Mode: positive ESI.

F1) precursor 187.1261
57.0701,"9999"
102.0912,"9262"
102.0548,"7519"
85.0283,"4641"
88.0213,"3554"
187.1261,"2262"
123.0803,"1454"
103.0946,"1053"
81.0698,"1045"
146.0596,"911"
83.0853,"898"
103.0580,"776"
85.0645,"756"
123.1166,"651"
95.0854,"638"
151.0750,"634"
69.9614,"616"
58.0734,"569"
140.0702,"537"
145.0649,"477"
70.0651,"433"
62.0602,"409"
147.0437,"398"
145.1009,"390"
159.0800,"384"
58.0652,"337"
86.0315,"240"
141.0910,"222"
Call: Ion formula probably C9H19N2S+. This spectrum alone may not be enough to confirm it. Much of the strong signal is not assigned to this ion. Retention 382 s.

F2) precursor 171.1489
171.1487,"9999" C9H19N2O+ precursor
89.0707,"6205" C3H9N2O+ (loss of C6H10)
72.0443,"3620" C3H6NO+ (loss of C6H13N)
100.1118,"1645" C6H14N+ (loss of C3H5NO)
148.9767,"1294"
83.0853,"972" C6H11+ (loss of C3H8N2O)
130.0496,"679"
130.9661,"409"
109.1009,"390" C8H13+ (loss of CH6N2O)
57.0700,"380" C4H9+
142.1459,"377"
84.0442,"369" C4H6NO+ (loss of C5H13N)
55.0544,"311" C4H7+
102.0185,"272"
88.9523,"269"
153.0905,"260"
125.9606,"259"
125.0959,"242"
111.0434,"232"
148.0177,"208"
67.0542,"207"
69.0698,"204"
81.0698,"196"
85.0646,"190"
125.0595,"167"
107.9502,"165"
130.0860,"163"
85.0283,"162"
Call: [M+H]+ of C9H18N2O; best candidate, uncertain: 3-Cyclohexyl-1,1-dimethylurea, CN(C)C(=O)NC1CCCCC1. (p = 0.52). Retention 381 s.
Ranked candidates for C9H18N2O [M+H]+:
- 3-Cyclohexyl-1,1-dimethylurea, CN(C)C(=O)NC1CCCCC1 0.52
- none of these 0.48

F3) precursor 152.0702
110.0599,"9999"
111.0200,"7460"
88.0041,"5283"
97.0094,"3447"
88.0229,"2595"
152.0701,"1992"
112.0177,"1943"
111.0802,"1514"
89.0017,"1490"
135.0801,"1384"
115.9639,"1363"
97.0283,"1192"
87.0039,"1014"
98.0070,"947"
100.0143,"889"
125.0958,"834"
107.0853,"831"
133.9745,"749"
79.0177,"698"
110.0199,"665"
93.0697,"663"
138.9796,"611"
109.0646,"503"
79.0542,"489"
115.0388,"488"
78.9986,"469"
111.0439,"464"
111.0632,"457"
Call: Likely formula C8H9NO2 ([M+H]+, ion C8H10NO2+). Much of the strong signal is not assigned to this ion. Retention 387 s.

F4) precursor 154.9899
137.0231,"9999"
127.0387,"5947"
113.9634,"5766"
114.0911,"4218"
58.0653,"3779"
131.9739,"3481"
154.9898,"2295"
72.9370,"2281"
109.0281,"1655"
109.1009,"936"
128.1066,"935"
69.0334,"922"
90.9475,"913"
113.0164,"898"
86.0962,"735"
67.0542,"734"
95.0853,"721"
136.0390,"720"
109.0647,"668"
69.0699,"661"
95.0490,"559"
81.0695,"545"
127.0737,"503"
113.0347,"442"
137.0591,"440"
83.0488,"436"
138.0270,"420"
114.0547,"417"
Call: Reads as iron adduct ion (FeC4H7N2O+). A better scan would help confirm this. (p = 0.91). Retention 380 s.

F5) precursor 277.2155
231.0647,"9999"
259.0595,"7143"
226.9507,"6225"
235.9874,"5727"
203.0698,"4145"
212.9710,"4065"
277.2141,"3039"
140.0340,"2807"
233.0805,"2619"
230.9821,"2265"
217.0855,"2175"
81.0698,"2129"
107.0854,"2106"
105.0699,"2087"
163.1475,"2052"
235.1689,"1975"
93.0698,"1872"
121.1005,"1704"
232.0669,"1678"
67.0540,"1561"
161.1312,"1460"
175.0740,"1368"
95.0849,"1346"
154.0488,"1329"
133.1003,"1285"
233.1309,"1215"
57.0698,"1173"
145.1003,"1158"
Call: The ion is C18H29O2+. A better scan would help confirm this. Much of the strong signal is not assigned to this ion. Retention 368 s.

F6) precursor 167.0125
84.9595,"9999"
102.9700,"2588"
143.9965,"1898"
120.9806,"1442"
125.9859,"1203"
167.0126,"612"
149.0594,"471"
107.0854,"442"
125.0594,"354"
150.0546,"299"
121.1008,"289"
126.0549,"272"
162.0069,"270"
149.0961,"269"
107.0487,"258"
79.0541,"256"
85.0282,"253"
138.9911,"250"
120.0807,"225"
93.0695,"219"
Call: Likely inorganic or metal-containing ion. (p = 0.80). Retention 369 s.

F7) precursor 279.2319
149.0231,"9999"
95.0854,"7419" C7H11+
81.0697,"7048" C6H9+
67.0543,"5314" C5H7+
219.0557,"4730"
279.2292,"4640" C18H31O2+ precursor
109.1009,"3754" C8H13+
204.0435,"3711"
123.1164,"2854" C9H15+
261.0754,"2824"
217.0854,"2357"
243.0641,"2172"
80.9478,"1753"
107.0853,"1699" C8H11+
71.0855,"1698" C5H11+
147.1166,"1605" C11H15+
124.0866,"1598"
93.0698,"1595" C7H9+
156.0114,"1478"
105.0698,"1455" C8H9+
121.1012,"1430" C9H13+
57.0701,"1424" C4H9+
99.0803,"1417" C6H11O+
69.0699,"1332" C5H9+
261.2211,"1260" C18H29O+ (loss of H2O)
205.0853,"1200"
135.1164,"1180" C10H15+
83.0853,"1149" C6H11+
Call: The ion is C18H31O2+. (p = 1.00). Retention 367 s.

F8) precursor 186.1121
57.0701,"9999" C4H9+
102.0911,"9931" C5H12NO+ (loss of C4H4O2)
102.0548,"8876" C4H8NO2+ (loss of C5H8O)
85.0282,"5297" C4H5O2+
81.0697,"1383" C6H9+
85.0646,"1204" C5H9O+
88.0214,"1194"
121.1007,"816"
140.0792,"721"
123.0802,"649" C8H11O+ (loss of CH5NO2)
168.0741,"614"
167.1063,"612"
126.0629,"594"
70.0649,"518" C4H8N+
125.0599,"495" C7H9O2+ (loss of C2H7NO)
123.1166,"428"
67.0542,"391"
83.0853,"376"
146.0595,"359"
140.0698,"353"
58.0734,"346"
95.0854,"345"
139.0750,"345"
72.0806,"336"
167.0896,"302"
58.0653,"297"
93.0698,"295"
103.0946,"279"
Call: Likely formula C9H15NO3 ([M+H]+, ion C9H16NO3+). (p = 0.82). Retention 379 s.
Ranked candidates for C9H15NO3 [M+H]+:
- CC(=O)CC(=O)NC(=O)CC(C)C (in silico) 0.07
- 2-methyl-N-(3-oxobutanoyl)butanamide, CCC(C)C(=O)NC(=O)CC(C)=O 0.06
- N-(3-oxobutanoyl)pentanamide, CCCCC(=O)NC(=O)CC(C)=O 0.04
- none of these 0.83

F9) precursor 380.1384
380.1385,"9999" C24H18N3O2+ precursor
132.0805,"7987" C9H10N+
91.0541,"4199" C7H7+ benzyl/tropylium
323.1177,"1485" C22H15N2O+ (loss of C2H3NO)
69.0697,"361"
133.0834,"319"
142.9028,"298"
226.9500,"292"
148.8519,"288"
339.1908,"270"
115.0572,"267"
Call: Likely Benzomalvin B, CN1C(=O)c2ccccc2-n2c(nc3ccccc3c2=O)C1=Cc1ccccc1 (C24H17N3O2, [M+H]+). (p = 0.73). Retention 372 s.
Ranked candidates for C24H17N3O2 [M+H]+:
- Benzomalvin B, CN1C(=O)c2ccccc2-n2c(nc3ccccc3c2=O)C1=Cc1ccccc1 0.73
- none of these 0.27

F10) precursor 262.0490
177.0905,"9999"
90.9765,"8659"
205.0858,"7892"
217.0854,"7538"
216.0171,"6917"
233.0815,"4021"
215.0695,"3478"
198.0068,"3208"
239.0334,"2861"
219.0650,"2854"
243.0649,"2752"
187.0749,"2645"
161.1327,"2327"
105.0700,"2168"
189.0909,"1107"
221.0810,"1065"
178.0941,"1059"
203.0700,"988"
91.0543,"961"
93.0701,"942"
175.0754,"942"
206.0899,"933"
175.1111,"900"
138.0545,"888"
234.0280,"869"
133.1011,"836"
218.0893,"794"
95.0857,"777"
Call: Reads as calcium adduct ion (CaC7H15N4O2Cl+). (p = 0.64). Retention 377 s.

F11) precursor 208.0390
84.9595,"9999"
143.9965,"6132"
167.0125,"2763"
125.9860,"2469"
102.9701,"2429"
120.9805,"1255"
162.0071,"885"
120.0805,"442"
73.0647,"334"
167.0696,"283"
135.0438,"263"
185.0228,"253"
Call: Reads as calcium adduct ion (CaC7H10N3O2+). A better scan would help confirm this. (p = 0.79). Retention 372 s.

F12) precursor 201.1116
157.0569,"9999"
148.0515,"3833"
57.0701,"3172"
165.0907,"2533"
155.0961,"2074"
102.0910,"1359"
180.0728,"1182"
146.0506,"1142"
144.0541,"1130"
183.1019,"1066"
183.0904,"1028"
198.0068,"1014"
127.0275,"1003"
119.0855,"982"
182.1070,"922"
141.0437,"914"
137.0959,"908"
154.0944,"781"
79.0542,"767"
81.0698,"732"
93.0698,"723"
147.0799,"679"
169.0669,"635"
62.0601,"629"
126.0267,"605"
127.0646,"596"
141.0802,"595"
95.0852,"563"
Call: Likely formula C10H16O4 ([M+H]+, ion C10H17O4+). Retention 385 s.

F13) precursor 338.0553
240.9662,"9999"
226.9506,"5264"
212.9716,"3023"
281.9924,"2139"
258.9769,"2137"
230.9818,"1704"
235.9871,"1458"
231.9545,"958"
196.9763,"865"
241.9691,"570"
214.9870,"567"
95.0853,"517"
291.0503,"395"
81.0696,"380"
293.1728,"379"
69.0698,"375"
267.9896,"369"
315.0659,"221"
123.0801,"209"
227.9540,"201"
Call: Likely inorganic or metal-containing ion. (p = 0.80). Retention 378 s.

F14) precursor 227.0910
167.0699,"9999" C9H11O3+ (loss of C2H4O2)
227.0907,"2915" C11H15O5+ precursor
90.9765,"1054"
162.0070,"695"
185.0997,"630"
168.0734,"464"
84.9596,"423"
163.9646,"396"
163.1116,"339"
163.9397,"332"
183.0649,"302"
186.9561,"301"
181.9502,"292"
162.9667,"278"
185.0231,"269"
139.0748,"265"
209.1159,"259"
100.1120,"235"
135.1166,"229"
161.9692,"228"
186.9807,"222"
184.0966,"209"
209.1526,"203"
Call: Likely formula C11H14O5 ([M+H]+, ion C11H15O5+). A better scan would help confirm this. (p = 0.89). Retention 383 s.

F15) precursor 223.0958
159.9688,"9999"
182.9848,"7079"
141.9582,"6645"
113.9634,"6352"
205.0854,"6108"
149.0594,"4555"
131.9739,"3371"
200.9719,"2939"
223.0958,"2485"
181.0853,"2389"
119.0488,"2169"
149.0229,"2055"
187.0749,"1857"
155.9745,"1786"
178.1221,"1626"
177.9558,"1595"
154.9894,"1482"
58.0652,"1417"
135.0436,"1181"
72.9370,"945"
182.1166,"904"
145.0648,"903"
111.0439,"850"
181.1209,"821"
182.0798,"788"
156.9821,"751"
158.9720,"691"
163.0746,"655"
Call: Likely formula C12H14O4 ([M+H]+, ion C12H15O4+). Much of the strong signal is not assigned to this ion. Retention 368 s.

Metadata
MS platform: Q Exactive
Sample: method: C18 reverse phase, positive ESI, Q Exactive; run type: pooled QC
Study: Chemical and Genetic Fungal Diversity
MassIVE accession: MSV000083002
